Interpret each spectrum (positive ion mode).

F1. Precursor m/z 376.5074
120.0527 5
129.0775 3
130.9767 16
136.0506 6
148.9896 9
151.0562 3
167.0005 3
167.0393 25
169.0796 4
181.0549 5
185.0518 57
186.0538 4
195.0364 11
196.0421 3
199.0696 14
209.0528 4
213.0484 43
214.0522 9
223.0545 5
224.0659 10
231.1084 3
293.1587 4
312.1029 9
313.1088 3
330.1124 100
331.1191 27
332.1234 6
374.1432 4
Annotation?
Likely inorganic or metal-containing ion. A better scan would help confirm this. RT = 243 s

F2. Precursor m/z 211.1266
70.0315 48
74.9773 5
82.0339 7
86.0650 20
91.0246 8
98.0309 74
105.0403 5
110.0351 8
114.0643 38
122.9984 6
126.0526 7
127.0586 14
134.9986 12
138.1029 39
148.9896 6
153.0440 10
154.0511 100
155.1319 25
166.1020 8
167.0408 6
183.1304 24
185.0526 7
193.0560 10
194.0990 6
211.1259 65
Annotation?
Mass differences fit CO to 183.1304. RT = 237 s

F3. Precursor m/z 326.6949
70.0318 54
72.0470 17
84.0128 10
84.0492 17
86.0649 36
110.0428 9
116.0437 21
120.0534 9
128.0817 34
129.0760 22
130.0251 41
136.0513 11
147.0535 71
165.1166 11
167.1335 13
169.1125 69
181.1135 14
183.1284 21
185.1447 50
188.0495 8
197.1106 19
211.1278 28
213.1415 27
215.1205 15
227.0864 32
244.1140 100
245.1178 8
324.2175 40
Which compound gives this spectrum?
No annotation. RT = 169 s

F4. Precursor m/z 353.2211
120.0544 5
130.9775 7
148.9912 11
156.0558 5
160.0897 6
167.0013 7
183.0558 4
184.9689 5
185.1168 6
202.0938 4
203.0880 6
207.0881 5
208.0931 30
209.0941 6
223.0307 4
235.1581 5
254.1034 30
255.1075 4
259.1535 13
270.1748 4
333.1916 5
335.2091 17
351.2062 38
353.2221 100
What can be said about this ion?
Mass differences fit H2O to 335.2091. RT = 246 s

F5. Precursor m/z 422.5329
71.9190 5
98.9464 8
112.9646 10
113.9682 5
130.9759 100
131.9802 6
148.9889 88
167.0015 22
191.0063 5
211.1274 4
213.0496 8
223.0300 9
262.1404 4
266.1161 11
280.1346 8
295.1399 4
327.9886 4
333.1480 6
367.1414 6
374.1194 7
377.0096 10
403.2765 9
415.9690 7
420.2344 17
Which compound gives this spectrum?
Likely inorganic or metal-containing ion. RT = 246 s

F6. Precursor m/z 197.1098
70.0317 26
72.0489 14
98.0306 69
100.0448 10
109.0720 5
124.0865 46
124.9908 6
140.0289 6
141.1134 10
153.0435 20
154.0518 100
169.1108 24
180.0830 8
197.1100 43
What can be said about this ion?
Unassigned. RT = 239 s

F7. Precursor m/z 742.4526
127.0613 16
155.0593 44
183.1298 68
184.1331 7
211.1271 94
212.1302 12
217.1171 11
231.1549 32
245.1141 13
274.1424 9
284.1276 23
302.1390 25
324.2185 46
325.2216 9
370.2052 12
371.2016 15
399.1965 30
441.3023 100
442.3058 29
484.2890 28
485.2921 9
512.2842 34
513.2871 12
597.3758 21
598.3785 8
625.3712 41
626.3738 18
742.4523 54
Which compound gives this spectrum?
Ion formula probably C38H60N7O8+. This spectrum alone may not be enough to confirm it. RT = 211 s.
Candidates for C38H59N7O8 [M+H]+, with the chance of each: CCC(C)C(NC(=O)C(NC(=O)C1CCCN1C(=O)C(Cc1ccccc1)NC(=O)C1CCCN1C(=O)CN)C(C)CC)C(=O)NC(C(=O)O)C(C)C, p=0.13 | CCC(C)C(NC(=O)C1CCCN1C(=O)C(Cc1ccccc1)NC(=O)C1CCCN1C(=O)CN)C(=O)NC(CC(C)C)C(=O)NC(C(=O)O)C(C)C, p=0.07 | something else, p=0.80
Peak formulas, by exact mass: 742.4523 precursor | 625.3712 C33H49N6O6+ | 597.3758 C32H49N6O5+ | 399.1965 C27H27O3+ | 371.2016 C26H27O2+ | 370.2052 C11H28N7O7+ | 324.2185 C19H26N5+ | 284.1276 C17H18NO3+ | 127.0613 C4H7N4O+

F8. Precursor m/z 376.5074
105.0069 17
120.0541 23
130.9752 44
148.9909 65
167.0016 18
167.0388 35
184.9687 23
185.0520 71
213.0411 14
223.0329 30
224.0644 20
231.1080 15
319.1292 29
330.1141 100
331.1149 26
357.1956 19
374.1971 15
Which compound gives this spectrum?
Likely inorganic or metal-containing ion. A better scan would help confirm this. RT = 247 s

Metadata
Study organism: Skin microbe isolates
Acquired on: impact HD
Study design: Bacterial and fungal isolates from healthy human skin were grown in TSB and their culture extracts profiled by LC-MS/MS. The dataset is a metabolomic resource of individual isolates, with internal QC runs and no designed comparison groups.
Material: culture extract of skin isolate
Medium: TSB
Setting: human skin isolate
Extract: SPE HLB, 100% MeOH elution
Title: Human Skin Microbiome Isolates
